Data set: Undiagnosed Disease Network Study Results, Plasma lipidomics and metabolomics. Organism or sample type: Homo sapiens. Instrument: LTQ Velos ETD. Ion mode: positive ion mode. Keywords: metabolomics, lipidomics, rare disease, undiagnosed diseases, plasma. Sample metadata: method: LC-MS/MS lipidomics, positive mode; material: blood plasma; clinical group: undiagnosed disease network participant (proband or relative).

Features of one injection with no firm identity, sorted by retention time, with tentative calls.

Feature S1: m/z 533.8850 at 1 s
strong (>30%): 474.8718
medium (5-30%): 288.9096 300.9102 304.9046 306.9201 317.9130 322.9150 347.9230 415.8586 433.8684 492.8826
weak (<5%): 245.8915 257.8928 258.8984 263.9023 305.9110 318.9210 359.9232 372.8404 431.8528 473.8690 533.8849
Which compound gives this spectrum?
Likely inorganic or metal-containing ion. Confidence 0.80.

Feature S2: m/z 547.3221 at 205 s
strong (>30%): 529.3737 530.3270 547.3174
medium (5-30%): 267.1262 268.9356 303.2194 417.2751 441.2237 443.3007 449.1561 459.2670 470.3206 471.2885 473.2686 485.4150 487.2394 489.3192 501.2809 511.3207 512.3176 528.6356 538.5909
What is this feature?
Precursor loses C2H6O to 501.2809. No confident formula. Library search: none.

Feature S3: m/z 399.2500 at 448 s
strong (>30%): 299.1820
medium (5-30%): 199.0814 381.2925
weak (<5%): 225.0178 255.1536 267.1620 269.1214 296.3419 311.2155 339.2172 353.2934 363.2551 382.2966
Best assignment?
Composition C18H40O7P+; not identified further. This scan alone may not settle the call. Much of the strong signal is not assigned to this ion.

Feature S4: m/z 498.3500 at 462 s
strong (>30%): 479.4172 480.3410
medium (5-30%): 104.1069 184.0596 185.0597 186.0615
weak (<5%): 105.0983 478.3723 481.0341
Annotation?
Precursor loses H2O to 480.3410. Fragments with one fitting formula: 104.1069 C5H14NO+. No confident formula. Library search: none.

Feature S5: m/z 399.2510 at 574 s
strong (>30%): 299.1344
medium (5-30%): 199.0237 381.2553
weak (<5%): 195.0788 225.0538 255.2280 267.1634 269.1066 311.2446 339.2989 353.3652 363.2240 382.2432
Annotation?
Composition C18H40O7P+; not identified further. This scan alone may not settle the call. Much of the strong signal is not assigned to this ion.

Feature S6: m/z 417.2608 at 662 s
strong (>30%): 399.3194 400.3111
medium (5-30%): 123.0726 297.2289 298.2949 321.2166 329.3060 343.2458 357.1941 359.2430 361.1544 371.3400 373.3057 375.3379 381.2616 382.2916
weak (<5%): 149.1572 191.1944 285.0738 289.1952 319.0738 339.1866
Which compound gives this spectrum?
Best ion formula, uncertain: C18H42O8P+. This ion alone may not settle the call.

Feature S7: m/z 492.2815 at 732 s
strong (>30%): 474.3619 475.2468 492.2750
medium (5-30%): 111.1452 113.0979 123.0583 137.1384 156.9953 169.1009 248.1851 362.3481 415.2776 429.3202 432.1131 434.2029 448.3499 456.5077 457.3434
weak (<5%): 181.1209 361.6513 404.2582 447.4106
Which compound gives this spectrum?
Fragments with one fitting formula: 169.1009 C13H13+. No confident formula. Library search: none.

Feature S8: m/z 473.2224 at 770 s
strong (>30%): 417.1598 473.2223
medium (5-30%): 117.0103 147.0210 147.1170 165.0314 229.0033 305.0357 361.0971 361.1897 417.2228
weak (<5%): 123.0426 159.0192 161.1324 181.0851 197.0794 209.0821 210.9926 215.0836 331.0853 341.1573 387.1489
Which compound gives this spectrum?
Precursor loses C4H8 to 417.1598. Fragments with one fitting formula: 147.1170 C11H15+. No confident formula. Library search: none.

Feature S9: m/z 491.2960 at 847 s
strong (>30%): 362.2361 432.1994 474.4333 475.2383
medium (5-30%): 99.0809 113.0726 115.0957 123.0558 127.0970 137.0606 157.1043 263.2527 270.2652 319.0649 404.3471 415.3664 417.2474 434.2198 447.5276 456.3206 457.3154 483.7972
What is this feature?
Fragments with one fitting formula: 137.0606 C8H9O2+, 123.0558 C6H7N2O+, 99.0809 C6H11O+. No confident formula. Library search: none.

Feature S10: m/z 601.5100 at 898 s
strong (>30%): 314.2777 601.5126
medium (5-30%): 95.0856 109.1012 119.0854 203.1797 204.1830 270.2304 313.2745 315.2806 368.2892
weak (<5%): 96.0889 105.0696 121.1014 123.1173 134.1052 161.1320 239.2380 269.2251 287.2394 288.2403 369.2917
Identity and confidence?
Fragments with one fitting formula: 161.1320 C12H17+, 123.1173 C9H15+, 121.1014 C9H13+, 119.0854 C9H11+, 109.1012 C8H13+, 105.0696 C8H9+, 95.0856 C7H11+. No confident formula. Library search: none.

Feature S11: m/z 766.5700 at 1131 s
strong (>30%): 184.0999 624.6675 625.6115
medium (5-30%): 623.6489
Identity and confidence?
Best ion formula, uncertain: C44H81NO7P+. This scan alone may not settle the call.

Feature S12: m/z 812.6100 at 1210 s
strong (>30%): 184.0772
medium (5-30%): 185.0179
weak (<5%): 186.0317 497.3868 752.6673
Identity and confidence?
Best ion formula, uncertain: C46H85NO8P+. The selected precursor is its M+2 isotope peak.

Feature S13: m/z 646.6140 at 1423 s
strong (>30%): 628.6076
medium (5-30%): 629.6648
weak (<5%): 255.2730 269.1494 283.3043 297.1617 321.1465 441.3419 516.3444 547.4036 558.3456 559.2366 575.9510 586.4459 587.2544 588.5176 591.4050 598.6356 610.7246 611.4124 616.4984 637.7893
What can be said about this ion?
Best ion formula, uncertain: C42H80NO3+.

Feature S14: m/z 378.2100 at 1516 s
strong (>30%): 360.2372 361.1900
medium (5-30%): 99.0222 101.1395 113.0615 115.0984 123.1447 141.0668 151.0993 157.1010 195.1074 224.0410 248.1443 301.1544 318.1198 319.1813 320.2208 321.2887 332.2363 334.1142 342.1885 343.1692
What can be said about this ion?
Best ion formula, uncertain: C17H32NO8+. This scan alone may not settle the call.

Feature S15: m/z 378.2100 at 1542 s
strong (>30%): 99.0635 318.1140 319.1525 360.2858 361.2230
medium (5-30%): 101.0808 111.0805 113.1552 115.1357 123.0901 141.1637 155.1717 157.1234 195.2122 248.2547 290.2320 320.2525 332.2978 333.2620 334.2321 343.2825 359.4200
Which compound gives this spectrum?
Best ion formula, uncertain: C17H32NO8+. This scan alone may not settle the call.

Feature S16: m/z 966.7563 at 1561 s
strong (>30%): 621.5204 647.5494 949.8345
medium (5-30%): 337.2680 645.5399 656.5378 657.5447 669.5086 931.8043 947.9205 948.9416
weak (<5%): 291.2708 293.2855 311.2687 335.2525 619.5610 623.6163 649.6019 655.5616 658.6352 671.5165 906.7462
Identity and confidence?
Best ion formula, uncertain: C63H100NO6+.
